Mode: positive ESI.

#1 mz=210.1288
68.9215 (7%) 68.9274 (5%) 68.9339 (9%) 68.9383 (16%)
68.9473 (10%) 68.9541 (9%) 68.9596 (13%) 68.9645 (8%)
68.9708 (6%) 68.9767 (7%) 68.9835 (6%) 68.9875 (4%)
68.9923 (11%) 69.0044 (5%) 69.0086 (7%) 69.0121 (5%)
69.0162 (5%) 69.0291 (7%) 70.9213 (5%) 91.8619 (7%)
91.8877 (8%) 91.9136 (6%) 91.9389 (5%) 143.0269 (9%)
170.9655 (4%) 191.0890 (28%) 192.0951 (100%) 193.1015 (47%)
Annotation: Mass differences fit NH3 to 193.1015. RT 217 s.

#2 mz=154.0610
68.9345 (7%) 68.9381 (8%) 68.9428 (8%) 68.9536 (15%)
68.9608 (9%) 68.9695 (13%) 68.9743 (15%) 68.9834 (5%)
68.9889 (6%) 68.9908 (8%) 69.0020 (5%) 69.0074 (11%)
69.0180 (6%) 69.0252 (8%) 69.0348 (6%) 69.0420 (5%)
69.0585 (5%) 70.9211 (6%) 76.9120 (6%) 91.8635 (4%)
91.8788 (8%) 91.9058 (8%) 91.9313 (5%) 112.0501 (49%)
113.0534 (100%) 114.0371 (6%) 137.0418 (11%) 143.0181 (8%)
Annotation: Mass differences fit C2H2O to 112.0501. Likely formula C6H7N3O2 ([M+H]+, ion C6H8N3O2+). Some main peaks are unassigned, so the spectrum may be mixed. RT 131 s.

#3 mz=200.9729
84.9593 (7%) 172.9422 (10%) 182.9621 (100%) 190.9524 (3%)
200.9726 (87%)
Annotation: Reads as inorganic or metal-containing ion. RT 50 s.

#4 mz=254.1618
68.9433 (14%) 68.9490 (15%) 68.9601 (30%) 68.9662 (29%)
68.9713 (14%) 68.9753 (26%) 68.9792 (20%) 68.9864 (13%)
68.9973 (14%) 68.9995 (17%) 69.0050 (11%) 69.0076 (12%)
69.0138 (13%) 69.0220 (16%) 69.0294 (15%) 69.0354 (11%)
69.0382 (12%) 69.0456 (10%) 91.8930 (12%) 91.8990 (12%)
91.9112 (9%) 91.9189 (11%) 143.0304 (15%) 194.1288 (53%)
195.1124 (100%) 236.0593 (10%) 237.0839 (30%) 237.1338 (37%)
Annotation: Mass differences fit NH3 to 237.1338. Best ion formula, uncertain: C11H20N5O2+. A better scan would help confirm this. Some main peaks are unassigned, so the spectrum may be mixed. RT 91 s.

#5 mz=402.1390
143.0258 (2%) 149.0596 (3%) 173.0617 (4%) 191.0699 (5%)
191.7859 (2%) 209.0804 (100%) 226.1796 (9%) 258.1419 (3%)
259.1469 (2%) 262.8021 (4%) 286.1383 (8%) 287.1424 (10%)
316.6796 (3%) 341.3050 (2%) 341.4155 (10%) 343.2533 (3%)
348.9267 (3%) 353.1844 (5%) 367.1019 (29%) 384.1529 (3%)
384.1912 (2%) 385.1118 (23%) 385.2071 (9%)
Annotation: Mass differences fit NH3 to 385.1118, H2O + NH3 to 367.1019. Likely formula C17H20O10 ([M+NH4]+, ion C17H24NO10+). A better scan would help confirm this. RT 284 s.

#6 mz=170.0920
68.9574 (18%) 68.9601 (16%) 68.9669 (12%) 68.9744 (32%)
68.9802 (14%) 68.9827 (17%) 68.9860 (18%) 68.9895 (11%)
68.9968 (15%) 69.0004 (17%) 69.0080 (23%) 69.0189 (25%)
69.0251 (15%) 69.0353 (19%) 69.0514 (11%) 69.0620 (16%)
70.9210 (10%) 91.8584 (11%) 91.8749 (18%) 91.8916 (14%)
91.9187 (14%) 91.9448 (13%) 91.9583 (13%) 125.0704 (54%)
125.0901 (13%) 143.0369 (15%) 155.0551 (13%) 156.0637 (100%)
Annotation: Mass differences fit CH3NO to 125.0704. Best ion formula, uncertain: C7H12N3O2+. Another ion of the same compound would help confirm this. Some main peaks are unassigned, so the spectrum may be mixed. RT 67 s.

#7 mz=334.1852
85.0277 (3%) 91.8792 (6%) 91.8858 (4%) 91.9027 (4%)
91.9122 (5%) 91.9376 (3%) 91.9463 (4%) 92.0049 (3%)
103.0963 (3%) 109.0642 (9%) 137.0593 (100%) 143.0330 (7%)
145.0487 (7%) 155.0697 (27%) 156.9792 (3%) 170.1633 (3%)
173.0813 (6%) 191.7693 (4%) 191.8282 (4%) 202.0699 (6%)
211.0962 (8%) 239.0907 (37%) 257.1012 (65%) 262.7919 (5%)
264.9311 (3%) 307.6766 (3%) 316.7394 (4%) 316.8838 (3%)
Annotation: Best ion formula, uncertain: C15H28NO7+. RT 177 s.

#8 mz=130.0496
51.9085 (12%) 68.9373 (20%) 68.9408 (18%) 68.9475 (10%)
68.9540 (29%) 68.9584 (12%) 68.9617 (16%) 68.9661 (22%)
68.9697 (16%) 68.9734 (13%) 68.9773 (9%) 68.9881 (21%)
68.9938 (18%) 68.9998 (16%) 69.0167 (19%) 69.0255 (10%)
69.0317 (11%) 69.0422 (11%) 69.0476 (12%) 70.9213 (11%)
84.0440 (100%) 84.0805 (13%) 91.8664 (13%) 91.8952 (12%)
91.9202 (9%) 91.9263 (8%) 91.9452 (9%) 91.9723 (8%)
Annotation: Mass differences fit CH2O2 to 84.0440. Likely formula C5H7NO3 ([M+H]+, ion C5H8NO3+). Some main peaks are unassigned, so the spectrum may be mixed. RT 143 s.

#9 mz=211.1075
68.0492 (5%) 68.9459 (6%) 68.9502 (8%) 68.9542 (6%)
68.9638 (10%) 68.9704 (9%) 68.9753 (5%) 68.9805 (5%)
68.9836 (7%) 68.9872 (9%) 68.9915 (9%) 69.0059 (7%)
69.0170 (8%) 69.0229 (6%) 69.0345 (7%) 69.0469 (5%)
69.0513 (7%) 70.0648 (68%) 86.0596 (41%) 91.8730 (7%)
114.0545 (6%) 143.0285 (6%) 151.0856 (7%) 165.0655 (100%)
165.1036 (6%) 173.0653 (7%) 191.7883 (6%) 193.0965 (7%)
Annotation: Mass differences fit C2H6O to 165.0655. Likely formula C10H14N2O3 ([M+H]+, ion C10H15N2O3+). RT 120 s.
Candidates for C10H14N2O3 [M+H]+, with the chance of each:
  Cyclic-Pro-hyp, O=C1C2CC(O)CN2C(=O)C2CCCN12 0.38
  O=C(O)C1C=CCN1C(=O)C1CCCN1 (in silico) 0.03
  not listed 0.59

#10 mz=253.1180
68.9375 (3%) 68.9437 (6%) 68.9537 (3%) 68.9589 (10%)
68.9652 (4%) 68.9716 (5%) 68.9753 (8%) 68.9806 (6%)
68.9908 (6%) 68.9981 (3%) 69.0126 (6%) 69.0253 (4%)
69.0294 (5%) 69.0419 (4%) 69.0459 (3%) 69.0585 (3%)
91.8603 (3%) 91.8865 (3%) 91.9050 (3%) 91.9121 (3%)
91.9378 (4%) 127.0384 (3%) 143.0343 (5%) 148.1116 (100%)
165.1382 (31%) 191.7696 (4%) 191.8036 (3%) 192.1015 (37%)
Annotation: Formula candidates: C12H17N2O4+, score 0.14. RT 188 s.

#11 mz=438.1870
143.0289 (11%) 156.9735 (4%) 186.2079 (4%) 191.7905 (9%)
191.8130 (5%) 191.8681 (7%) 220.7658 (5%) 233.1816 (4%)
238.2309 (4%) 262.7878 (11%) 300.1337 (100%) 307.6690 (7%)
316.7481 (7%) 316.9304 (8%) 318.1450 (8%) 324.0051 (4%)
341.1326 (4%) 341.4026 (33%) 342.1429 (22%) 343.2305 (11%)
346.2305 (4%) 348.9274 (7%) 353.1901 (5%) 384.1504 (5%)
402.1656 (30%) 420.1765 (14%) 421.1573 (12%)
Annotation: Mass differences fit H2O to 420.1765, 2 H2O to 402.1656. Best ion formula, uncertain: C20H28N3O8+. RT 145 s.

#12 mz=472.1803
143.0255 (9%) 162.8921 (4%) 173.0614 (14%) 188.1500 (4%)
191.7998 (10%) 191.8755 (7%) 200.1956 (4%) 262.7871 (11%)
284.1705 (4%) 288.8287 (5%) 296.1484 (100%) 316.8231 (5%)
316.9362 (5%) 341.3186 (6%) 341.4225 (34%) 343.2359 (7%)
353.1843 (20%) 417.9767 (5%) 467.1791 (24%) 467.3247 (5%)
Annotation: Mass differences fit C6H8O6 to 296.1484. Best ion formula, uncertain: C21H30NO11+. A better scan would help confirm this. RT 158 s.

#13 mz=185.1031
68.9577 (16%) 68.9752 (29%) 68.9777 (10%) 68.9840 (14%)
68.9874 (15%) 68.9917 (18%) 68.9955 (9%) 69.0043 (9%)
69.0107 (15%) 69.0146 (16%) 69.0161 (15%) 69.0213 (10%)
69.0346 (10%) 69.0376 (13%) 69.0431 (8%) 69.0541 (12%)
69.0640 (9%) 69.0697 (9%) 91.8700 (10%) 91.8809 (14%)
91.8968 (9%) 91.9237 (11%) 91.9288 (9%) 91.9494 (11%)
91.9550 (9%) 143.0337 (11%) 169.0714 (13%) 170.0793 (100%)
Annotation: Best ion formula, uncertain: C7H13N4O2+. A better scan would help confirm this. Some main peaks are unassigned, so the spectrum may be mixed. RT 152 s.

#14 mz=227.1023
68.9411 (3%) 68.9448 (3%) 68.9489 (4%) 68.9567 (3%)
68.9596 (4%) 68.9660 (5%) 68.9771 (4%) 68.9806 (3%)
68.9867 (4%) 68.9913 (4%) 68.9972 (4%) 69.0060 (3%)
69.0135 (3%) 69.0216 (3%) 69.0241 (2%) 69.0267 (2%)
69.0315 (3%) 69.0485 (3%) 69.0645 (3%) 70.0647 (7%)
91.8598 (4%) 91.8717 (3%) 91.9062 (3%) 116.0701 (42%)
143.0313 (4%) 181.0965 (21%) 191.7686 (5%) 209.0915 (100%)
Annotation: Mass differences fit H2O to 209.0915, CH2O2 to 181.0965. [M+H]+ of C10H14N2O4; a weak lead is PyroGlu-Pro, O=C1CCC(C(=O)N2CCCC2C(=O)O)N1 or something close to it. Class: Carboxylic acids and derivatives. RT 140 s.
Candidates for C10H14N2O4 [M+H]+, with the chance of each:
  PyroGlu-Pro, O=C1CCC(C(=O)N2CCCC2C(=O)O)N1 0.10
  not listed 0.90

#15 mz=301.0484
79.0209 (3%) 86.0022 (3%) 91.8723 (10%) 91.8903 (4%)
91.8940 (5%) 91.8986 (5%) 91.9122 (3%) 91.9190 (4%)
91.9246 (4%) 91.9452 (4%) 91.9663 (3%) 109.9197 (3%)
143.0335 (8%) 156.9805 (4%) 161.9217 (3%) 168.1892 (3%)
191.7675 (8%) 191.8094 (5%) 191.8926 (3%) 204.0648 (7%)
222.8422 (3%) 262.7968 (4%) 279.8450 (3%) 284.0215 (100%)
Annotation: Reads as inorganic or metal-containing ion. RT 177 s.

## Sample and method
Organism or sample type: Homo sapiens
MS platform: LTQ Orbitrap
Study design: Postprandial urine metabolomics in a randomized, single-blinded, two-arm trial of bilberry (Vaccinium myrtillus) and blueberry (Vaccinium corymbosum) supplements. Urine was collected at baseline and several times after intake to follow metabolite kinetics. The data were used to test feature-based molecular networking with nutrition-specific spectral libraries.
Material: urine
Method: positive ionization, DDA, LTQ Orbitrap
Time: 120 min
Treatment: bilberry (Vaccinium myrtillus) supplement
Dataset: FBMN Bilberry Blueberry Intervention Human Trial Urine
